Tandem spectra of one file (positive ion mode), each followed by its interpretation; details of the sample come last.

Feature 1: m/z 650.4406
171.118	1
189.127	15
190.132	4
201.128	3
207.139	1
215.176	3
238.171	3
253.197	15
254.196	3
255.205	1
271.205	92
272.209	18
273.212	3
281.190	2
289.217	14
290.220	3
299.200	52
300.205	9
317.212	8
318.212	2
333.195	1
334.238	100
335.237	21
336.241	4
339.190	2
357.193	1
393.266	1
Ion formula probably C40H60NO6+. A better scan would help confirm this. Confidence 0.80. RT 5.5 min.
Peak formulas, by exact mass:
189.127: C13H17O+
271.205: C19H27O+
289.217: C19H29O2+
299.200: C20H27O2+
317.212: C20H29O3+
334.238: C20H32NO3+
335.237: C24H31O+

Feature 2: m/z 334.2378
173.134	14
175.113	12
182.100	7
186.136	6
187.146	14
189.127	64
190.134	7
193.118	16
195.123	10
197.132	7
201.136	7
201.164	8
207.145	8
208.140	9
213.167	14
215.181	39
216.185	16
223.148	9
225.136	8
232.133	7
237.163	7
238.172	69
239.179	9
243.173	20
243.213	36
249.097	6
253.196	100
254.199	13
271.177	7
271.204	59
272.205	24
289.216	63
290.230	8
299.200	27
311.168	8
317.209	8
Ion formula probably C20H32NO3+. RT 5.5 min.

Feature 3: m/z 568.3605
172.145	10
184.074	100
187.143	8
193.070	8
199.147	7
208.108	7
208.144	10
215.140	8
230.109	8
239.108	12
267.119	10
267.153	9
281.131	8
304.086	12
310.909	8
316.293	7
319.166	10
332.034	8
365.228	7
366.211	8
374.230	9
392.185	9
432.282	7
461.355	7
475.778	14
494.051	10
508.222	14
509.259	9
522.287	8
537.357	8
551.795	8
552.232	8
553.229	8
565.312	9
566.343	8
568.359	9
Ion formula probably C27H55NO9P+. Confidence 0.51. RT 5.6 min.
Peak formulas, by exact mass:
184.074: C5H15NO4P+
193.070: C7H13O6+
281.131: C15H22O3P+
319.166: C15H28O5P+
374.230: C15H37NO7P+
568.359: C27H55NO9P+ (precursor)

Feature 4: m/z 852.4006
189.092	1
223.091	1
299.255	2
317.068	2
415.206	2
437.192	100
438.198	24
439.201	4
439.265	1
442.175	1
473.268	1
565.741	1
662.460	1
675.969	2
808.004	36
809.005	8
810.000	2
Ion formula probably C48H60NaO12+. The selected precursor is its M+1 isotope peak. Confidence 0.74. RT 5.8 min.

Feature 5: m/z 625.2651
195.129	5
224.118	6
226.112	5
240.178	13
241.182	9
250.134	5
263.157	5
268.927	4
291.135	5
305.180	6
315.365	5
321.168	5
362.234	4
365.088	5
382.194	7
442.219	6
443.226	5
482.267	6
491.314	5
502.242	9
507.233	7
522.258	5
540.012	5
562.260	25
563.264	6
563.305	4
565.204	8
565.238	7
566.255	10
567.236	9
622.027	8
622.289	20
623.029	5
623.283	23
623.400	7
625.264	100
Ion formula probably C35H37N4O7+. Another ion of the same compound would help confirm this. RT 5.9 min.

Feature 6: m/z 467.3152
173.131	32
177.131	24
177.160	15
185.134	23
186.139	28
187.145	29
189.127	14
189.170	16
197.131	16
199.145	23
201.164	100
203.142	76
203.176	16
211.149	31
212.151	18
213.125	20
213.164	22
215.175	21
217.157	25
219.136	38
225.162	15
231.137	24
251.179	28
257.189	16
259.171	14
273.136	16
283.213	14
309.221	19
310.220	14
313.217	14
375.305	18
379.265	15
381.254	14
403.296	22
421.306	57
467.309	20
The ion is C30H43O4+. RT 6.0 min.

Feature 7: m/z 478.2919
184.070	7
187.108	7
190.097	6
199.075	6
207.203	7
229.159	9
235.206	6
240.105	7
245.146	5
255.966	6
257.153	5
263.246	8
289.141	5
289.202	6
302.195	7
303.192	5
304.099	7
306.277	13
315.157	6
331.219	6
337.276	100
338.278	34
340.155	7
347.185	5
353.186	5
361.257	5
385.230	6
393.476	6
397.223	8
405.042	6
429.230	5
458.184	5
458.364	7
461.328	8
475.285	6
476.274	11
The ion is C23H45NO7P+. RT 6.2 min.

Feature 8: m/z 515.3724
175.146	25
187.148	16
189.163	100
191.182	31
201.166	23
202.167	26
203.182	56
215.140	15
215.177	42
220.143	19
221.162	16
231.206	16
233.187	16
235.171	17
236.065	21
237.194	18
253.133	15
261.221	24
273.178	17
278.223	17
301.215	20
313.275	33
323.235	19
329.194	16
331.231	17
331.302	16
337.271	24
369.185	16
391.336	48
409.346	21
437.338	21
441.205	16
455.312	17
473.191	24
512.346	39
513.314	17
The ion is C32H51O5+. Much of the strong signal is not assigned to this ion. RT 6.4 min.

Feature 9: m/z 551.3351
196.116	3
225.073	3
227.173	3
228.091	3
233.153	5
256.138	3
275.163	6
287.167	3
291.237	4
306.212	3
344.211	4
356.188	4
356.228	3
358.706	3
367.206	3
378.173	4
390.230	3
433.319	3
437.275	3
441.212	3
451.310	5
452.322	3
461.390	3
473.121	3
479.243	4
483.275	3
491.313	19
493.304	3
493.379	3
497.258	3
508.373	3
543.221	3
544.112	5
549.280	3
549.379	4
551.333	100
Ion formula probably C32H48NaO6+. A better scan would help confirm this. RT 6.9 min.

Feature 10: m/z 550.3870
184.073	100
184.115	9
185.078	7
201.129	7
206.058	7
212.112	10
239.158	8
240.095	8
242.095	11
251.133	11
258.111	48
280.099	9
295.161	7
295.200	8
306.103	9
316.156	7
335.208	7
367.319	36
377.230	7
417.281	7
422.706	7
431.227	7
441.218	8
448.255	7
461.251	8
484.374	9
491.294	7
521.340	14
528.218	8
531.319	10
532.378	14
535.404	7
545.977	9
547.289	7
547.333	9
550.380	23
Ion C28H57NO7P+, likely [M+H]+ of C28H56NO7P; structure open. Likely class: Glycerophospholipids. Confidence 0.74. RT 7.2 min.
Peak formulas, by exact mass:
184.073: C5H15NO4P+
206.058: C7H13NO4P+
242.095: C11H17NO3P+
258.111: C8H21NO6P+
367.319: C23H43O3+
484.374: C24H55NO6P+ loss of C4H2O
532.378: C28H55NO6P+ loss of H2O
550.380: C28H57NO7P+ (precursor)

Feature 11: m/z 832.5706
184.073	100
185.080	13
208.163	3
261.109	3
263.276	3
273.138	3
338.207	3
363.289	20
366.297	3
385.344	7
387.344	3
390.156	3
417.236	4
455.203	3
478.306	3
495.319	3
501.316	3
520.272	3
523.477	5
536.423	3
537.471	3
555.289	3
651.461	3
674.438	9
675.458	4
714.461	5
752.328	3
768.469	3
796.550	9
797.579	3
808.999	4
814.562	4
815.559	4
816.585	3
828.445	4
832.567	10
Ion formula probably C44H83NO11P+. Confidence 0.64. RT 7.3 min.
Peak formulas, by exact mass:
184.073: C5H15NO4P+
185.080: C9H13O4+
363.289: C23H39O3+
674.438: C35H65NO9P+
796.550: C44H79NO9P+ loss of 2 H2O
814.562: C44H81NO10P+ loss of H2O
832.567: C44H83NO11P+ (precursor)
Possible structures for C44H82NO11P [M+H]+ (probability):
p-isopgf2-pc, CCCCCCCCCCCCCCCC(=O)OCC(COP(=O)([O-])OCC[N+](C)(C)C)OC(=O)CCCC=CCC1C(O)CC(O)C1C=CC(O)CCCCC: 14%
something else: 86%

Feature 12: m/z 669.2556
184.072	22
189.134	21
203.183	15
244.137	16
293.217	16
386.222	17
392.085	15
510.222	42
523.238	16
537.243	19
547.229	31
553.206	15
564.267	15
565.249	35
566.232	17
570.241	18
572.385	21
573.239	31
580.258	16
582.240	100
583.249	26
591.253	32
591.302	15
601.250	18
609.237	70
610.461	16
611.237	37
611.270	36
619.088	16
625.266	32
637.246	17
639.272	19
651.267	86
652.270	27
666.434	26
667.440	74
Ion formula probably C36H37N4O9+. A better scan would help confirm this. RT 7.8 min.

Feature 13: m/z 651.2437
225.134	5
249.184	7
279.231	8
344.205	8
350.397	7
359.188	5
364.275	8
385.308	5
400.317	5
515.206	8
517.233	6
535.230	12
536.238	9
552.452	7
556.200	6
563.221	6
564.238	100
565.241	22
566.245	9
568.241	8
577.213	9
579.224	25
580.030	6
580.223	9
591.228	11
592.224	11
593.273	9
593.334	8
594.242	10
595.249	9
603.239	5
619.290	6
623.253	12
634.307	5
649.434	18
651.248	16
Ion formula probably C36H35N4O8+. A better scan would help confirm this. Confidence 0.78. RT 7.8 min.
Peak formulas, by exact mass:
249.184: C16H25O2+
564.238: C35H34NO6+ loss of CHN3O2
568.241: C33H34N3O6+ loss of C3HNO2
579.224: C33H31N4O6+ loss of C3H4O2
651.248: C36H35N4O8+ (precursor)

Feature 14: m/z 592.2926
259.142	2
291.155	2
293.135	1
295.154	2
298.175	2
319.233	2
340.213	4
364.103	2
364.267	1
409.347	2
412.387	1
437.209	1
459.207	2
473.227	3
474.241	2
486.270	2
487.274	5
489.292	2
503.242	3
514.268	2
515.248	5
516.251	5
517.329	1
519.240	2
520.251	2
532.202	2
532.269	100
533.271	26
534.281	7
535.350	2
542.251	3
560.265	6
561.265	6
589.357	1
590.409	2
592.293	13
Ion formula probably C35H38N5O4+. Confidence 0.74. RT 7.9 min.
Peak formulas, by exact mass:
340.213: C19H26N5O+
487.274: C34H35N2O+
532.269: C33H34N5O2+ loss of C2H4O2
560.265: C34H34N5O3+ loss of CH4O
592.293: C35H38N5O4+ (precursor)

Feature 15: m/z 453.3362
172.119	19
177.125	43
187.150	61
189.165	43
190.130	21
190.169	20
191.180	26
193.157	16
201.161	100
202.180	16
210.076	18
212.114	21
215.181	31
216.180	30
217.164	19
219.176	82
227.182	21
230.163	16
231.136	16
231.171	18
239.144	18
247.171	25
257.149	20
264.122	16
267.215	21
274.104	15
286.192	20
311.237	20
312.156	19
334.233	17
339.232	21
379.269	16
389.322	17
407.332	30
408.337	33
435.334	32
Ion formula probably C30H45O3+. Much of the strong signal is not assigned to this ion. RT 7.9 min.

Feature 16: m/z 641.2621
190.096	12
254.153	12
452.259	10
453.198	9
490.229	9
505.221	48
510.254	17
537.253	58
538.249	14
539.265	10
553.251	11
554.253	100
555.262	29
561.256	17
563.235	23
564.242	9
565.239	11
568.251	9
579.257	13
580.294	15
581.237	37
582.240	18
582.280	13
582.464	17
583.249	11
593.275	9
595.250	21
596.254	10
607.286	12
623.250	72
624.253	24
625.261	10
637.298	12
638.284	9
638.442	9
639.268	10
Mass differences fit H2O to 623.250, C3H2O3 to 555.262. RT 8.0 min.

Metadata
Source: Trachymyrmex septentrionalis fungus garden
Instrument: maXis
Method: C18 reversed phase, ESI, maXis Q-TOF
Material: fungus garden
Extract: dichloromethane/methanol
Data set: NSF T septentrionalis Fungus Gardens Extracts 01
